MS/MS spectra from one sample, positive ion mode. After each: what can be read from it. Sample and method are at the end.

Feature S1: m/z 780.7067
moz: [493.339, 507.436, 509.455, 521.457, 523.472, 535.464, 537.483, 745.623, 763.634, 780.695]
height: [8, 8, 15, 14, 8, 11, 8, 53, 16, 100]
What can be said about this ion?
The ion is C48H94NO6+. A better scan would help confirm this. It comes off at 10.1 min.

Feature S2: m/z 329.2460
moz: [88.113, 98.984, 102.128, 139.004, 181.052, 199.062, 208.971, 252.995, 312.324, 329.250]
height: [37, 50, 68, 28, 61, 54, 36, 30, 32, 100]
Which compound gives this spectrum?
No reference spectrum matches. Formula: undetermined. By mass alone: 102.128 C6H16N+, 88.113 C5H14N+. It comes off at 12.8 min.

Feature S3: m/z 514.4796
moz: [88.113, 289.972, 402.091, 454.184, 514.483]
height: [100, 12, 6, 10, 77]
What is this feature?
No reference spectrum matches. Candidate ion formulas, none certain: C31H64NO4+ 0.54. By mass alone: 88.113 C5H14N+. It comes off at 13.9 min.

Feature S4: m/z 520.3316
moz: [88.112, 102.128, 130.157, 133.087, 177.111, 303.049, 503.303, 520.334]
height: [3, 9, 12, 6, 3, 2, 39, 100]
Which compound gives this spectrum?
Tentative composition C22H50NO12+. The call may need more than this one scan. It comes off at 16.5 min.
Fragment ions: 520.334 = C22H50NO12+ precursor; 503.303 = C22H47O12+ (loss of NH3); 177.111 = C8H17O4+; 133.087 = C6H13O3+

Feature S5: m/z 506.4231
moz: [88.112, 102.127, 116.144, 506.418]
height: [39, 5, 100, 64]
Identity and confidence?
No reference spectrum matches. Candidate ion formulas, none certain: C31H56NO4+ 0.14. By mass alone: 116.144 C7H18N+, 88.112 C5H14N+. It comes off at 16.9 min.

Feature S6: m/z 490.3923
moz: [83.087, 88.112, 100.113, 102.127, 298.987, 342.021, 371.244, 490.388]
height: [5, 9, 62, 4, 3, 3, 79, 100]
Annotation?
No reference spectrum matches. Formula: undetermined. By mass alone: 100.113 C6H14N+, 88.112 C5H14N+. It comes off at 17.3 min.

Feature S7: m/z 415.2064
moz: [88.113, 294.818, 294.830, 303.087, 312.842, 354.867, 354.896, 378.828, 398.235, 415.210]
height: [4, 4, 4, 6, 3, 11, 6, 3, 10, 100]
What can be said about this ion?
Tentative composition C22H32NaO6+. A better scan would help confirm this. It comes off at 17.9 min.

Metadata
Species: Homo sapiens
Sample metadata: material: lipid standards; run type: standard
Study: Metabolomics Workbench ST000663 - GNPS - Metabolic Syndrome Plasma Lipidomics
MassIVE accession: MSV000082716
